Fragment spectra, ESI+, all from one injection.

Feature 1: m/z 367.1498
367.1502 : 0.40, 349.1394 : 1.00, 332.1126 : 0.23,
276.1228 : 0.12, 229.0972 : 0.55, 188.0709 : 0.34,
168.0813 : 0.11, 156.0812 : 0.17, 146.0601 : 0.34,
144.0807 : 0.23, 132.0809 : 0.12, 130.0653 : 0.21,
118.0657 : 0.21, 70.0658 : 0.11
Small ions: 156.0812 C11H10N+, 146.0601 C9H8NO+, 132.0809 C9H10N+, 130.0653 C9H8N+, 118.0657 C8H8N+, 70.0658 C4H8N+. No confident formula. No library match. Eluted at 61 s.

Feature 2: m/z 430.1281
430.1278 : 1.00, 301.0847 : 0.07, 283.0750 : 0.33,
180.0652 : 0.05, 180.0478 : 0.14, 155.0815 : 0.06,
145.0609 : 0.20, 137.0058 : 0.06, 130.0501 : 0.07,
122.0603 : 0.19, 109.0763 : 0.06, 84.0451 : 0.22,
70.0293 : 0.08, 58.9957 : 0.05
Small ions: 145.0609 C5H9N2O3+, 130.0501 C5H8NO3+, 122.0603 C7H8NO+, 109.0763 C6H9N2+, 84.0451 C4H6NO+, 70.0293 C3H4NO+. No confident formula. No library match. Eluted at 62 s.

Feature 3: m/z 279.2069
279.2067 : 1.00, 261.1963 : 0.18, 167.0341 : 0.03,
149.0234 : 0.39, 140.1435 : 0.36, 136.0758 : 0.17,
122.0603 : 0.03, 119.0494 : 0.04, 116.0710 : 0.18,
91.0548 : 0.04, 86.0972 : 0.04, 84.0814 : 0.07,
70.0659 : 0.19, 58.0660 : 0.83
Small ions: 140.1435 C9H18N+, 136.0758 C8H10NO+, 116.0710 C5H10NO2+, 91.0548 C7H7+, 84.0814 C5H10N+. No confident formula. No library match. Eluted at 62 s.

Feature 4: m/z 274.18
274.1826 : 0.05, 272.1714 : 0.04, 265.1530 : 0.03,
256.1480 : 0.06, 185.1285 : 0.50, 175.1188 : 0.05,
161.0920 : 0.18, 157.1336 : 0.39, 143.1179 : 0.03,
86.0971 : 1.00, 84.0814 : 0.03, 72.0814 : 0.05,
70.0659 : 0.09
Small ions: 86.0971 C5H12N+, 72.0814 C4H10N+. No confident formula. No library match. Eluted at 62 s.

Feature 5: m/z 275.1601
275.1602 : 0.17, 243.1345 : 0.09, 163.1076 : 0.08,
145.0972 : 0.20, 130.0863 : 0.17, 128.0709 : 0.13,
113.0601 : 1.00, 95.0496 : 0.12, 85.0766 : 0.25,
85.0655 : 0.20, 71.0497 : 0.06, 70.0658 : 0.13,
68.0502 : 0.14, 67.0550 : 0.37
Small ions: 145.0972 C6H13N2O2+, 130.0863 C6H12NO2+, 128.0709 C6H10NO2+, 113.0601 C6H9O2+, 95.0496 C6H7O+, 85.0766 C4H9N2+, 85.0655 C5H9O+, 71.0497 C4H7O+. No confident formula. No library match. Eluted at 63 s.

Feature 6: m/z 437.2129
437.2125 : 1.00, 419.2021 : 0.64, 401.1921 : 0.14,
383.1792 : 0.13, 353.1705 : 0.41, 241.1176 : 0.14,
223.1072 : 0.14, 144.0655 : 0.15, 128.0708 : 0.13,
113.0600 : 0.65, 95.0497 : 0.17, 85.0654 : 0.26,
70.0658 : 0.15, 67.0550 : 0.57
Small ions: 144.0655 C6H10NO3+, 128.0708 C6H10NO2+, 113.0600 C6H9O2+, 95.0497 C6H7O+, 85.0654 C5H9O+, 70.0658 C4H8N+. No confident formula. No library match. Eluted at 63 s.

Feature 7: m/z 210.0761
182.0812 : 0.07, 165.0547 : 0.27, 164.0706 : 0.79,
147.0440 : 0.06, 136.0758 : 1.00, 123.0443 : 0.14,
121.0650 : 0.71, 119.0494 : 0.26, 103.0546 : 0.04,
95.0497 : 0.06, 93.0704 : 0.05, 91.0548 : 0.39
Small ions: 136.0758 C8H10NO+, 123.0443 C7H7O2+, 121.0650 C8H9O+, 95.0497 C6H7O+, 91.0548 C7H7+. No confident formula. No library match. Eluted at 63 s.

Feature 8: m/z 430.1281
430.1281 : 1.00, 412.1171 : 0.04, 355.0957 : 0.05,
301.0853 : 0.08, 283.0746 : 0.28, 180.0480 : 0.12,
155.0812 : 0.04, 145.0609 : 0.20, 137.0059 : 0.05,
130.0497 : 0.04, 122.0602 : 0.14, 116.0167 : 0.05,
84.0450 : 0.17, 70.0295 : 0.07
Small ions: 145.0609 C5H9N2O3+, 122.0602 C7H8NO+, 84.0450 C4H6NO+. No confident formula. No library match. Eluted at 64 s.

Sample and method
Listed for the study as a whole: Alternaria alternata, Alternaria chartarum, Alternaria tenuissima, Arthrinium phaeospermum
MS platform: Q Exactive Plus
Preparation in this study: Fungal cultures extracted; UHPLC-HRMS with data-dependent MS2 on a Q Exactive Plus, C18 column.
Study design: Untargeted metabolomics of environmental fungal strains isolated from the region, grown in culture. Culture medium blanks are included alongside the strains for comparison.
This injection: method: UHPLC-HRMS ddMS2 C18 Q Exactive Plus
Data set: environmental fungi dataset 01
Keywords: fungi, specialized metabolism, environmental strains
